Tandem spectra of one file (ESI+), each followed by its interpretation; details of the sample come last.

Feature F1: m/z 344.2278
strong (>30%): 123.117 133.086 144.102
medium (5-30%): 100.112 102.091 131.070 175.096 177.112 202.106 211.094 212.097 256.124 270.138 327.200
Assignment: Composition C14H34NO8+; not identified further. Class: Organooxygen compounds. This scan alone may not settle the call. Confidence 0.94. It comes off at 3.8 min.
Assigned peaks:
327.200 C14H31O8+ loss of NH3
177.112 C8H17O4+
175.096 C8H15O4+
133.086 C6H13O3+
131.070 C6H11O3+
123.117 C9H15+

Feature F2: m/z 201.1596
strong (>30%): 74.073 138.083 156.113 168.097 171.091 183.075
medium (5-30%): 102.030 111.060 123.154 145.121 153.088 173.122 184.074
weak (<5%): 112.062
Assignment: Best ion formula, uncertain: C10H21N2O2+. This scan alone may not settle the call. Some main peaks are unassigned, so the spectrum may be mixed. It comes off at 3.8 min.

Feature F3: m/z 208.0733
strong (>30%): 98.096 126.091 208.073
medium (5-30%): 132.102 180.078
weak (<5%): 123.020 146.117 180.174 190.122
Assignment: Fragments with one fitting formula: 98.096 C6H12N+. Tentative formulas, best first: C7H15NO4P+ (score 0.33, explains 85%). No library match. It comes off at 3.9 min.

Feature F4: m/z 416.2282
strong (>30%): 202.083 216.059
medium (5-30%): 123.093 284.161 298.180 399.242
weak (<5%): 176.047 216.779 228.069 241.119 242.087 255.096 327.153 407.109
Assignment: Composition C20H34NO8+; not identified further. This scan alone may not settle the call. It comes off at 3.9 min.

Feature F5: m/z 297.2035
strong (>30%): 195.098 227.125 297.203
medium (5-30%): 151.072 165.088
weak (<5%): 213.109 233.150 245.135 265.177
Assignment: Tentative formulas, best first: C15H30NaO4+ (score 0.10, explains 96%). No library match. It comes off at 3.9 min.

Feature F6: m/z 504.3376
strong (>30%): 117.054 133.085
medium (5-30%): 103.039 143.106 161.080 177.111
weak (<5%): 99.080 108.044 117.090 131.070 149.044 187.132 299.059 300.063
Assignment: C22H50NO11+; most likely C22H46O11 as [M+NH4]+. No structure assigned. Class: Organooxygen compounds. Confidence 0.84. It comes off at 4.0 min.
Assigned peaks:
177.111 C8H17O4+
161.080 C7H13O4+
143.106 C8H15O2+
133.085 C6H13O3+
117.054 C5H9O3+
103.039 C4H7O3+
99.080 C6H11O+
Candidates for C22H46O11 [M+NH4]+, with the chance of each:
OCCOCCOCCOCCOCCCCOCCOCCOCCOCCOCCO, p=5%
CCOCCOCCOCCOCCOCCOCCOCCOCCOCCOCCO, p=5%
CCCCOC(O)COCCOCCOCCOCCOCCOCCOCCOCCO, p=4%
something else, p=86%

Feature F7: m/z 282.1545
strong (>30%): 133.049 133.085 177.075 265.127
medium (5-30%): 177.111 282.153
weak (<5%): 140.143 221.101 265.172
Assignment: Tentatively 1,3,6,9,12,15-hexaoxacycloheptadecan-2-one, O=C1OCCOCCOCCOCCOCCO1 (C11H20O7, [M+NH4]+). Confidence 0.69. It comes off at 4.0 min.
Assigned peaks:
282.153 precursor
265.127 C11H21O7+ loss of NH3
177.111 C8H17O4+
177.075 C7H13O5+
133.085 C6H13O3+
133.049 C5H9O4+
Candidates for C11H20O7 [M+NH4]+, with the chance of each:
1,3,6,9,12,15-hexaoxacycloheptadecan-2-one, O=C1OCCOCCOCCOCCOCCO1, p=69%
1,3,6,9,12,15-hexaoxacycloheptadecan-4-one, O=C1COCCOCCOCCOCCOCO1, p=3%
something else, p=28%

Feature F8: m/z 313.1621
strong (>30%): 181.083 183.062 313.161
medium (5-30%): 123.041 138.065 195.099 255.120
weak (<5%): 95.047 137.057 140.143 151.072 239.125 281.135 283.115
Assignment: C14H26NaO6+; most likely C14H26O6 as [M+Na]+. No structure assigned. Confidence 0.88. It comes off at 4.1 min.
Assigned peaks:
313.161 precursor
255.120 C11H20NaO5+ loss of C3H6O
195.099 C9H16NaO3+
183.062 C7H12NaO4+
181.083 C8H14NaO3+
123.041 C5H8NaO2+

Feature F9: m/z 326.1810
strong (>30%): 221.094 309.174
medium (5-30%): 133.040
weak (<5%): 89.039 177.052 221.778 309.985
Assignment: Composition C13H28NO8+; not identified further. This scan alone may not settle the call. Some main peaks are unassigned, so the spectrum may be mixed. It comes off at 4.1 min.

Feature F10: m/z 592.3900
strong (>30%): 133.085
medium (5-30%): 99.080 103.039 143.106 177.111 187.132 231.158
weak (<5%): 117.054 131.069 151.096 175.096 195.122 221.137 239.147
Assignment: Best ion formula, uncertain: C26H58NO13+. Confidence 0.62. It comes off at 4.3 min.
Assigned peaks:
231.158 C12H23O4+
195.122 C8H19O5+
187.132 C10H19O3+
177.111 C8H17O4+
143.106 C8H15O2+
133.085 C6H13O3+
131.069 C6H11O3+
103.039 C4H7O3+
99.080 C6H11O+
Candidates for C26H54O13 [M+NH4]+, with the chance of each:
OCCOCCOCCOCCOCCOCCCCOCCOCCOCCOCCOCCOCCO, p=15%
something else, p=85%

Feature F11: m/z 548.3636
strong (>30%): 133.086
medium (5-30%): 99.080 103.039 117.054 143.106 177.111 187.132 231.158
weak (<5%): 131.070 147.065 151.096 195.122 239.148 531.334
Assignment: C24H54NO12+; most likely C24H50O12 as [M+NH4]+. No structure assigned. Class: Organooxygen compounds. Confidence 0.82. It comes off at 4.3 min.
Assigned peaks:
239.148 C10H23O6+
231.158 C12H23O4+
195.122 C8H19O5+
187.132 C10H19O3+
177.111 C8H17O4+
151.096 C6H15O4+
143.106 C8H15O2+
133.086 C6H13O3+
117.054 C5H9O3+
103.039 C4H7O3+
99.080 C6H11O+

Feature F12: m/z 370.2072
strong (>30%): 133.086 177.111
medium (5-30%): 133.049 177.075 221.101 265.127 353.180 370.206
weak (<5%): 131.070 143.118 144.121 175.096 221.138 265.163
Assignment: Mass differences fit NH3 to 353.180. Tentative formulas, best first: C15H32NO9+ (score 0.57, explains 91%). If right, neutral C15H28O9, [M+NH4]+. If C15H32NO9+: fragments: 353.180 C15H29O9+, 265.127 C11H21O7+, 221.101 C9H17O6+, 177.111 C8H17O4+, 177.075 C7H13O5+, 133.086 C6H13O3+, 133.049 C5H9O4+. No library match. It comes off at 4.3 min.

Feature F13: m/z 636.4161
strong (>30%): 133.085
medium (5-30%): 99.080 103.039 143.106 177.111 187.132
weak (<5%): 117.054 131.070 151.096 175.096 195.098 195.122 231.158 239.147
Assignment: Best ion formula, uncertain: C28H62NO14+. Confidence 0.64. It comes off at 4.3 min.
Assigned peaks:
231.158 C12H23O4+
187.132 C10H19O3+
177.111 C8H17O4+
143.106 C8H15O2+
133.085 C6H13O3+
131.070 C6H11O3+
103.039 C4H7O3+
99.080 C6H11O+
Candidates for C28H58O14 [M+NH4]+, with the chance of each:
OCCOCCOCCOCCOCCOCCOCCCCOCCOCCOCCOCCOCCOCCO (in silico), p=8%
OCCOCCOCCOCCOCCOCCCCOCCOCCOCCOCCOCCOCCOCCO (in silico), p=3%
something else, p=89%

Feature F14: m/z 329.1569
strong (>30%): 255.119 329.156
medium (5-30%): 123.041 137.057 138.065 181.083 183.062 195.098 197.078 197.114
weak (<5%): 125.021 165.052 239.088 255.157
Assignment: Mass differences fit C5H8O4 to 197.114. Tentative formulas, best first: C14H26NaO7+ (score 0.14, explains 100%). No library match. It comes off at 4.4 min.

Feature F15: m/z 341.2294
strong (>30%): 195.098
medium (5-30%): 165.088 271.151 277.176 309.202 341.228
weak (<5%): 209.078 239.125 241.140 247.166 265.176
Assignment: No confident formula. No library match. It comes off at 4.4 min.

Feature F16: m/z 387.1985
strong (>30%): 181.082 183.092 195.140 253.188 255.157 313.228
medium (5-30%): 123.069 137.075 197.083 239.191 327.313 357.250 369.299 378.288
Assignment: Best ion formula, uncertain: C17H32NaO8+. This scan alone may not settle the call. Some main peaks are unassigned, so the spectrum may be mixed. It comes off at 4.4 min.

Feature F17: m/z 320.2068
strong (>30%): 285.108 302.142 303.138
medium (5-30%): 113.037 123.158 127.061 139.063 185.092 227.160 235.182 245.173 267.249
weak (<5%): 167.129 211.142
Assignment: Composition C15H30NO6+; not identified further. This scan alone may not settle the call. Some main peaks are unassigned, so the spectrum may be mixed. It comes off at 4.5 min.

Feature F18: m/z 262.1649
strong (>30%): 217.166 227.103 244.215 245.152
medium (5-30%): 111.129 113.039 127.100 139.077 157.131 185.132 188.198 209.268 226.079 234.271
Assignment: No confident formula. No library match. It comes off at 4.5 min.

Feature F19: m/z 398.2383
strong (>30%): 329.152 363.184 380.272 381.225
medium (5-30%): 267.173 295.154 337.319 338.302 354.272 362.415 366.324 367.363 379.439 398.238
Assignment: Best ion formula, uncertain: C17H36NO9+. This ion alone may not settle the call. Some main peaks are unassigned, so the spectrum may be mixed. It comes off at 4.6 min.

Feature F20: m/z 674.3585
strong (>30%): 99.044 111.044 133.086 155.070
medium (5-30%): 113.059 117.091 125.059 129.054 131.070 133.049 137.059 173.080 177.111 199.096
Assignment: C29H56NO16+; most likely C29H52O16 as [M+NH4]+. No structure assigned. Confidence 0.86. It comes off at 4.6 min.
Assigned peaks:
199.096 C10H15O4+
177.111 C8H17O4+
173.080 C8H13O4+
155.070 C8H11O3+
137.059 C8H9O2+
133.086 C6H13O3+
133.049 C5H9O4+
131.070 C6H11O3+
129.054 C6H9O3+
125.059 C7H9O2+
117.091 C6H13O2+
113.059 C6H9O2+
111.044 C6H7O2+
99.044 C5H7O2+

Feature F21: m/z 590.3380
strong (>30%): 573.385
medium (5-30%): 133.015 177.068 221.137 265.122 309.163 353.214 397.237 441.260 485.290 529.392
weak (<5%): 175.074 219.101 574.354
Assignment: Composition C25H52NO14+; not identified further. This scan alone may not settle the call. Some main peaks are unassigned, so the spectrum may be mixed. It comes off at 4.7 min.

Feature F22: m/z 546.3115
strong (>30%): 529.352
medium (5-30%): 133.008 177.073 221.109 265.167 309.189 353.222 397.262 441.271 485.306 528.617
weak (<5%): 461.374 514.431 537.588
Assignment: Best ion formula, uncertain: C23H48NO13+. This scan alone may not settle the call. Some main peaks are unassigned, so the spectrum may be mixed. It comes off at 4.7 min.

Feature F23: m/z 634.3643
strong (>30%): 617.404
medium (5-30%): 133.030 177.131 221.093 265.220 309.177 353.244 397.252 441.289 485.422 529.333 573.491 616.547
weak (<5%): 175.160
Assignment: Composition C27H56NO15+; not identified further. This scan alone may not settle the call. Some main peaks are unassigned, so the spectrum may be mixed. It comes off at 4.8 min.

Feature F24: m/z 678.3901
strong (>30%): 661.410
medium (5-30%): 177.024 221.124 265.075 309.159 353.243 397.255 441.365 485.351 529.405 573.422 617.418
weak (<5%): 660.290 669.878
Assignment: Composition C29H60NO16+; not identified further. This scan alone may not settle the call. Some main peaks are unassigned, so the spectrum may be mixed. It comes off at 4.8 min.

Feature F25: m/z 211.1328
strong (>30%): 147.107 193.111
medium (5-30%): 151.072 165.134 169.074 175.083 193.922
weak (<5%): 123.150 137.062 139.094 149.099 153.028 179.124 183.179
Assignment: Composition C12H19O3+; not identified further. This scan alone may not settle the call. Some main peaks are unassigned, so the spectrum may be mixed. It comes off at 4.8 min.

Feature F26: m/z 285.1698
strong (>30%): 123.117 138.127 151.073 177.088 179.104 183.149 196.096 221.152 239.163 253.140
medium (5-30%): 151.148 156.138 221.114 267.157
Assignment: Best ion formula, uncertain: C15H25O5+. This ion alone may not settle the call. It comes off at 4.8 min.

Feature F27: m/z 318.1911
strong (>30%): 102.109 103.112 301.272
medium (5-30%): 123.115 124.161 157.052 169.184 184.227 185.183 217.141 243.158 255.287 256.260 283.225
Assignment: Best ion formula, uncertain: C15H28NO6+. This scan alone may not settle the call. It comes off at 4.9 min.

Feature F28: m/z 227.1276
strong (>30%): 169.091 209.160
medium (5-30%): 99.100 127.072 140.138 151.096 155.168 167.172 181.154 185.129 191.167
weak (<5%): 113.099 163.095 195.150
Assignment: Composition C12H19O4+; not identified further. This scan alone may not settle the call. Some main peaks are unassigned, so the spectrum may be mixed. It comes off at 5.0 min.

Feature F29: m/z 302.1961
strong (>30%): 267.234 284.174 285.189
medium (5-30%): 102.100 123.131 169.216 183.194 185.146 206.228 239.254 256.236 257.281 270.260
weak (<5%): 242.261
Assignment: Best ion formula, uncertain: C15H28NO5+. This scan alone may not settle the call. Some main peaks are unassigned, so the spectrum may be mixed. It comes off at 5.1 min.

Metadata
Organism: Homo sapiens
MS platform: LTQ Orbitrap Velos
Preparation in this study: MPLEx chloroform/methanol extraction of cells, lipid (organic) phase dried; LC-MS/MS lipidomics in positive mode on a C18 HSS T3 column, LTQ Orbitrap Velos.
Time: 36 h
Treatment: icMERS-CoV infection
Material: primary lung fibroblasts
Method: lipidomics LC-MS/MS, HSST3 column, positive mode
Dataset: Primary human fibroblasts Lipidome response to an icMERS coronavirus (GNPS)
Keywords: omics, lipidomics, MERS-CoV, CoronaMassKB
